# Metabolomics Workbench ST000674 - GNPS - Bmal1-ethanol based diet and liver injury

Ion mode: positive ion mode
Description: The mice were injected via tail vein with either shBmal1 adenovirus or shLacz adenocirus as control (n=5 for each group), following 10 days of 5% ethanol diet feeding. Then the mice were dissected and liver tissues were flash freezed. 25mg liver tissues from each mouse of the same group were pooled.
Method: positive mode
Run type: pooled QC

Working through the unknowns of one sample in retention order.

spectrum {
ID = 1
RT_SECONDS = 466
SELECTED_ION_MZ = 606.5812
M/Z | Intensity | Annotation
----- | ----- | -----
223.0513 | 1 | 
236.2399 | 3 | 
238.2522 | 5 | C16H32N+
250.2532 | 41 | C17H32N+
262.2537 | 10 | C18H32N+
264.2729 | 5 | 
268.2651 | 8 | C17H34NO+
279.1157 | 1 | 
280.1188 | 4 | 
280.2602 | 1 | 
298.2495 | 1 | 
338.3420 | 1 | 
558.5563 | 6 | 
558.5799 | 1 | 
570.5620 | 11 | C39H72NO+
588.5701 | 100 | C39H74NO2+
589.4960 | 5 | 
589.5513 | 1 | 
606.5809 | 25 | precursor
}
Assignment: Tentatively the lipid Cer 39:2;O2 (C39H75NO3, [M+H]+). (p = 0.55)

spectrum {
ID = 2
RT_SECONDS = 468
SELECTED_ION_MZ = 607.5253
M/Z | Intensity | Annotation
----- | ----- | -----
83.0887 | 1 | 
149.1373 | 3 | 
250.2517 | 6 | 
251.2591 | 12 | 
262.2509 | 21 | 
263.2575 | 22 | 
265.2578 | 3 | 
280.2721 | 1 | 
281.2721 | 3 | 
308.2991 | 3 | 
325.2746 | 27 | C20H37O3+
327.2897 | 13 | C20H39O3+
337.2762 | 10 | C21H37O3+
339.2902 | 36 | C21H39O3+
571.5628 | 15 | 
587.6414 | 2 | 
589.5220 | 93 | C38H69O4+
589.5729 | 100 | 
590.5403 | 3 | 
607.5266 | 100 | precursor
}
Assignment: Ion formula probably C38H71O5+. This scan alone may not settle the call. (p = 0.79)

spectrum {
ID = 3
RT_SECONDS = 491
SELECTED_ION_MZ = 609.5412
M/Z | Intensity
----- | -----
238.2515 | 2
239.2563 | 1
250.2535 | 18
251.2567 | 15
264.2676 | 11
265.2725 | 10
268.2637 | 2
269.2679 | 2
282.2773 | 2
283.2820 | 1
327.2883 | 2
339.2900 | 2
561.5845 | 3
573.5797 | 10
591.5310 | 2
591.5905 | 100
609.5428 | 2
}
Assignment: Ion formula probably C38H73O5+. Some main peaks are unassigned, so the spectrum may be mixed.

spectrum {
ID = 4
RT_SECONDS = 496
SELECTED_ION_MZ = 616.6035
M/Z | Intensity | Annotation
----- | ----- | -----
238.2524 | 2 | C16H32N+
250.2531 | 32 | C17H32N+
252.2711 | 1 | 
262.2537 | 11 | C18H32N+
264.2660 | 6 | 
264.2808 | 1 | 
268.2627 | 5 | C17H34NO+
280.2686 | 3 | 
282.2740 | 2 | 
313.2779 | 1 | 
342.3123 | 6 | 
369.3654 | 1 | 
429.2363 | 1 | 
498.1526 | 3 | 
551.3146 | 1 | 
557.1376 | 1 | 
557.1664 | 6 | 
581.5366 | 9 | 
586.5924 | 1 | 
598.5881 | 7 | 
598.6115 | 2 | 
616.6007 | 100 | precursor
}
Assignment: Tentatively the lipid Cer 41:2;O2 (C41H79NO3, [M+H-H2O]+). This scan alone may not settle the call. (p = 0.61)

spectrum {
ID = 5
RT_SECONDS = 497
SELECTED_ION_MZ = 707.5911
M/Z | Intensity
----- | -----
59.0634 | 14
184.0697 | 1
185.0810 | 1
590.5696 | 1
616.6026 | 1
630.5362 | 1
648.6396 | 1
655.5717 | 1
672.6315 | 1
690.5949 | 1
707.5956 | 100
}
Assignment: Ion formula probably C42H79N2O6+. This ion alone may not settle the call.

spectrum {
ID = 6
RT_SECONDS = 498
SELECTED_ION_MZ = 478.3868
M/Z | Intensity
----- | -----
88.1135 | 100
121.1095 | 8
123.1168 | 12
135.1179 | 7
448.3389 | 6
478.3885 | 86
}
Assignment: The ion is C29H52NO4+. This scan alone may not settle the call.

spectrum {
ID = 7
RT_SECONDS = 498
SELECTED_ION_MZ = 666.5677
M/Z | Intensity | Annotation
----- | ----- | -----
263.2409 | 2 | 
338.2794 | 2 | 
339.2857 | 2 | 
340.2932 | 2 | 
341.3025 | 5 | 
342.3070 | 5 | 
343.3188 | 2 | C21H43O3+
363.2907 | 2 | C23H39O3+
364.2905 | 2 | 
365.3022 | 3 | 
366.3109 | 1 | 
367.2868 | 6 | C22H39O4+
367.3099 | 3 | 
369.3003 | 19 | C22H41O4+
369.3531 | 4 | 
393.3003 | 28 | C24H41O4+
395.3171 | 10 | C24H43O4+
575.5015 | 27 | C37H67O4+
631.5561 | 27 | C40H73NO4+•
648.6200 | 4 | 
649.5590 | 7 | 
666.5695 | 100 | precursor
}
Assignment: Ion formula probably C40H76NO6+. (p = 0.88)

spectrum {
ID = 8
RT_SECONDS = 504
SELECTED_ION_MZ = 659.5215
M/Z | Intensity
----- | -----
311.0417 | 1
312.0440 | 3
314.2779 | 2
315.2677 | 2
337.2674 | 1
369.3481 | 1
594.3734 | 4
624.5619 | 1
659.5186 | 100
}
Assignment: The ion is C39H72NaO6+. This ion alone may not settle the call.
